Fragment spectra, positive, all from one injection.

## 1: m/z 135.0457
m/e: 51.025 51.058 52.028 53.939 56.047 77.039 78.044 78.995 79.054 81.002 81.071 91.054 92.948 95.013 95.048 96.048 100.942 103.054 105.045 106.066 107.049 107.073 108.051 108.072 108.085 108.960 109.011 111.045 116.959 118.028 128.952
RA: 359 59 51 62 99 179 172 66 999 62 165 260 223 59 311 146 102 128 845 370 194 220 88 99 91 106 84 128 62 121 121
C8H7O2+; most likely C8H6O2 as [M+H]+. No structure assigned. Much of the strong signal is not assigned to this ion. RT 1.5 min.

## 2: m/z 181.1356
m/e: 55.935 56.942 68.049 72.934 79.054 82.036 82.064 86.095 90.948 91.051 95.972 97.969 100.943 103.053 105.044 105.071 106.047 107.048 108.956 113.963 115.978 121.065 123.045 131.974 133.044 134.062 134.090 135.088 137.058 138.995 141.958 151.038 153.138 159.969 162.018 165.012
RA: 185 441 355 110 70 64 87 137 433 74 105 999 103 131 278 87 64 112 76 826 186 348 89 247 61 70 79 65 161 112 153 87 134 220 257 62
Best ion formula, uncertain: C10H17N2O+. Much of the strong signal is not assigned to this ion. RT 1.7 min.

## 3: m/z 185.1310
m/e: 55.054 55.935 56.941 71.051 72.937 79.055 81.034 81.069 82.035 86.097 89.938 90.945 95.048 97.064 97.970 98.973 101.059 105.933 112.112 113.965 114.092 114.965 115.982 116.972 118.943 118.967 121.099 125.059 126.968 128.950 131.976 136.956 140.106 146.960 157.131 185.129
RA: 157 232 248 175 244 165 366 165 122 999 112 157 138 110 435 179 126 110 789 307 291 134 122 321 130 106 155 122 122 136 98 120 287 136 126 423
C9H17N2O2+; most likely C9H16N2O2 as [M+H]+. No structure assigned. RT 1.7 min.

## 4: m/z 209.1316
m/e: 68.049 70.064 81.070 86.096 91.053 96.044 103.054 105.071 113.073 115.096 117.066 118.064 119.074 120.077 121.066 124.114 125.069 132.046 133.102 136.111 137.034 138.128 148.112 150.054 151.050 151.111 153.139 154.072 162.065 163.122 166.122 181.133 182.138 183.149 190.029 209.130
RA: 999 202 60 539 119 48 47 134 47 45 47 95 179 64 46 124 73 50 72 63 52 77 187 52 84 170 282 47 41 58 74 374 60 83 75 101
ion: [C4H6N+ (C7H11NO2 lost)] [C4H8N+ (C7H9NO2 lost)] [C6H9+ (C5H8N2O2 lost)] [C5H12N+ (C6H5NO2 lost)] [C7H7+ (C4H10N2O2 lost)] [C5H6NO+ (C6H11NO lost)] [C8H7+ (C3H10N2O2 lost)] [C8H9+ (C3H8N2O2 lost)] - - [C4H9N2O2+ (C7H8 lost)] [C8H8N+ (C3H9NO2 lost)] - - - - - - - [C9H14N+ (C2H3NO2 lost)] [C6H5N2O2+ (C5H12 lost)] [C9H16N+ (C2HNO2 lost)] [C10H14N+ (CH3NO2 lost)] [C8H8NO2+ (C3H9N lost)] [C7H7N2O2+ (C4H10 lost)] [C10H15O+ (CH2N2O lost)] [C9H17N2+ (C2O2 lost)] - - [C10H15N2+ (CH2O2 lost)] [C10H16NO+ (HNCO lost)] [C10H17N2O+ (CO lost)] - - - [C11H17N2O2+ precursor]
Best ion formula, uncertain: C11H17N2O2+. Likely class: Carboxylic acids and derivatives. Confidence 0.59. RT 1.7 min.

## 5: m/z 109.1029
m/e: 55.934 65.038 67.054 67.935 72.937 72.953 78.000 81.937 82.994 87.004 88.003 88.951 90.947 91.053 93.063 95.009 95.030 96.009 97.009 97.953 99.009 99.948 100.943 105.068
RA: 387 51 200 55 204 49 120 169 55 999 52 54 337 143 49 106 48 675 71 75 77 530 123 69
Best ion formula, uncertain: C8H13+. This spectrum alone may not be enough to confirm it. Much of the strong signal is not assigned to this ion. RT 2.1 min.

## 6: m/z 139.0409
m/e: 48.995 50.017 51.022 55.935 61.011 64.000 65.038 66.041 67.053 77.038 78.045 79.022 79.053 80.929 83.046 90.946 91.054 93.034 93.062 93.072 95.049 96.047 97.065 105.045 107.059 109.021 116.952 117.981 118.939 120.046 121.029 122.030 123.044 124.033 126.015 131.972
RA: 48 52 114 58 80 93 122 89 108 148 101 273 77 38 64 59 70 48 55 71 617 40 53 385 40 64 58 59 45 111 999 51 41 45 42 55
ion: - - [C4H3+ (C3H4O3 lost)] - - - [C5H5+ (C2H2O3 lost)] - [C5H7+ (C2O3 lost)] [C6H5+ (CH2O3 lost)] [C6H6+•] - - - - - - [C6H5O+ (CH2O2 lost)] - - [C6H7O+ (CO2 lost)] - - - - - - - - - [C7H5O2+ (H2O lost)] - - - - -
C7H7O3+; most likely C7H6O3 as [M+H]+. No structure assigned. Confidence 0.83. RT 1.6 min.
Candidates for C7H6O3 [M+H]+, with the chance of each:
  4-Hydroxybenzoic acid, O=C(O)c1ccc(O)cc1, p=0.20
  not listed, p=0.80

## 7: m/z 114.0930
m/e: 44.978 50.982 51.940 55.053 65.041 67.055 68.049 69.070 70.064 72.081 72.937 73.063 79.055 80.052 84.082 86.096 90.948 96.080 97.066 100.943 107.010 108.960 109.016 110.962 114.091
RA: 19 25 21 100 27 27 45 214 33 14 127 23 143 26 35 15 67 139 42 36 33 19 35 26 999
ion: - - - [C4H7+ (C2H5NO lost)] - [C5H7+ (CH5NO lost)] [C4H6N+ (C2H6O lost)] [C5H9+ (CH3NO lost)] [C4H8N+ (C2H4O lost)] [C4H10N+ (C2H2O lost)] - - [C6H7+ (H2O + NH3 lost)] - - [C5H12N+ (CO lost)] - [C6H10N+ (H2O lost)] [C6H9O+ (NH3 lost)] - - - - - [C6H12NO+ precursor]
[M+H]+ of C6H11NO; best candidate, uncertain: Caprolactam, OC1=NCCCCC1. Confidence 0.52. RT 1.8 min.
Candidates, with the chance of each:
  Caprolactam, OC1=NCCCCC1 as [M+H]+, p=0.52
  Aminocaproic acid, NCCCCCC(=O)O as [M+H-H2O]+, p=0.06
  not listed, p=0.42

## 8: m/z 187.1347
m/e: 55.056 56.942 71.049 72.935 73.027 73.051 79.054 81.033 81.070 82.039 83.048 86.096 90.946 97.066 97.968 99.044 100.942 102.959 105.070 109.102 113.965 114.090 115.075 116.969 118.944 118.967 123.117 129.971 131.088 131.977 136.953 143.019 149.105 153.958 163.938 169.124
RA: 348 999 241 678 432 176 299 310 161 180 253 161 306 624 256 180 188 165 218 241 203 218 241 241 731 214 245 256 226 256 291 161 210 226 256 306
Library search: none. Formula: undetermined. Precursor loses CH2O2 + H2O to 123.117. Low-mass fragments fit 123.117 C9H15+, 109.102 C8H13+, 81.070 C6H9+. RT 1.6 min.

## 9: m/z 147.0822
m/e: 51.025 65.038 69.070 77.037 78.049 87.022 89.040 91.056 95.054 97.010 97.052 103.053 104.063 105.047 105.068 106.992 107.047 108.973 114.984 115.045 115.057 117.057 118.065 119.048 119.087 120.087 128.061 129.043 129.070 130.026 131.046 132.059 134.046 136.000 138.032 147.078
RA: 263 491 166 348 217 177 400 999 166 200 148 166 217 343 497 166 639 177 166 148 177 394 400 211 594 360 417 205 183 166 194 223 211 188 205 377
C10H11O+; most likely C10H10O as [M+H]+. No structure assigned. RT 1.8 min.

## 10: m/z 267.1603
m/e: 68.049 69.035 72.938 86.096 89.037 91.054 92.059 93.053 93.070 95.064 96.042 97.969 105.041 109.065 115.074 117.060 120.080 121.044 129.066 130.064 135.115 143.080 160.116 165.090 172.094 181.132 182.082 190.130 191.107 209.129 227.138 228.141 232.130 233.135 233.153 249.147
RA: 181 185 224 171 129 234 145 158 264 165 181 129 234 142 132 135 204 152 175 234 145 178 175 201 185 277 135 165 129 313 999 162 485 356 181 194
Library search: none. Formula: undetermined. Precursor loses H2O to 249.147, C5H8O4 to 135.115. Low-mass fragments fit 93.070 C7H9+, 91.054 C7H7+, 86.096 C5H12N+, 68.049 C4H6N+. Commonly read as 91.054 (benzyl or tropylium), 86.096 (leucine or isoleucine immonium), though other structures fit. RT 1.8 min.

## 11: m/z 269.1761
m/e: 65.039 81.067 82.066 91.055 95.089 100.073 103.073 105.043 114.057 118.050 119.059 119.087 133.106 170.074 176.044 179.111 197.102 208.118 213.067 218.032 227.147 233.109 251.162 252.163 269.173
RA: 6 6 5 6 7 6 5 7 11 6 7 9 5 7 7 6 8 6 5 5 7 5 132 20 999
ion: [C5H5+] - - - - - - - - - - - - - - - - - - - - - [C15H23O3+ (H2O lost)] - [C15H25O4+ precursor]
Best ion formula, uncertain: C15H25O4+. This spectrum alone may not be enough to confirm it. Confidence 0.55. RT 1.9 min.

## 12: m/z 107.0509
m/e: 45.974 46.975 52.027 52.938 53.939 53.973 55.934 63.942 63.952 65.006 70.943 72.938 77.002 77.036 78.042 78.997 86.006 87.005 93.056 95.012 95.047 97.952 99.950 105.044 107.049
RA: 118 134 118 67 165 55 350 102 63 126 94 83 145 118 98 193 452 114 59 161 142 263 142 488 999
Best ion formula, uncertain: C7H7O+. This scan alone may not settle the call. Much of the strong signal is not assigned to this ion. RT 1.4 min.

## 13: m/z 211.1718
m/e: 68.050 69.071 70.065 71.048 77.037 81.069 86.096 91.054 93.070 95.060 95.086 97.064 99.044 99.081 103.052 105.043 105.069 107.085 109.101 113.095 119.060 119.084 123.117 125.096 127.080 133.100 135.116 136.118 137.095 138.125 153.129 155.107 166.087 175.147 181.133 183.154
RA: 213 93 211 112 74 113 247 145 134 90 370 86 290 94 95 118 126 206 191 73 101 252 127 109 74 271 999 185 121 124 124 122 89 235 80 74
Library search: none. Formula: undetermined. Precursor loses C4H8 to 155.107. Low-mass fragments fit 155.107 C9H15O2+, 69.071 C5H9+. RT 1.8 min.

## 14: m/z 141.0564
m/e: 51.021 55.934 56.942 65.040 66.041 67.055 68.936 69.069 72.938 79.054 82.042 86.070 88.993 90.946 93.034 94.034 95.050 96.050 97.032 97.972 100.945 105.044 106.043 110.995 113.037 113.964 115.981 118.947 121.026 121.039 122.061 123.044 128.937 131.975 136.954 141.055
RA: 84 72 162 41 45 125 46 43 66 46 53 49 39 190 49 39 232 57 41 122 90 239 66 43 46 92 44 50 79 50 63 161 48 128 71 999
Best ion formula, uncertain: C7H9O3+. RT 1.6 min.

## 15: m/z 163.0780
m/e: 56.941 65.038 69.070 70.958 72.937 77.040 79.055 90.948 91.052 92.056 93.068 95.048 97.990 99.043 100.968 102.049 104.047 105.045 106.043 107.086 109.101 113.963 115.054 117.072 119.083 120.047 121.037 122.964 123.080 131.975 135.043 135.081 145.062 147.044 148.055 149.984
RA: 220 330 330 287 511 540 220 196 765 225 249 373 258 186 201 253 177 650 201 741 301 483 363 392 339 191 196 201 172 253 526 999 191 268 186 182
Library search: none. Formula: undetermined. Precursor loses CO to 135.081, CH2O2 to 117.072. Low-mass fragments fit 107.086 C8H11+, 79.055 C6H7+, 77.040 C6H5+, 69.070 C5H9+. RT 2.2 min.

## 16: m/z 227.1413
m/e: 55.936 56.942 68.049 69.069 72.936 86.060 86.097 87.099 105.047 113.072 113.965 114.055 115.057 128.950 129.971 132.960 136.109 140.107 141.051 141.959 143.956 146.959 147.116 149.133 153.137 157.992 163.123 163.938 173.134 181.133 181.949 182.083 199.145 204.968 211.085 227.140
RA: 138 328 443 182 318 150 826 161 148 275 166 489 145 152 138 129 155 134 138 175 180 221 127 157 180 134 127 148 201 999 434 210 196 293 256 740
C11H19N2O3+; most likely C11H18N2O3 as [M+H]+. No structure assigned. RT 1.6 min.

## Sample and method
Species: Stachybotrys
Mass spectrometer: Xevo G2 Q-Tof
Sample metadata: treatment: SAHA (HDAC inhibitor)
Project: Stachybotrys at
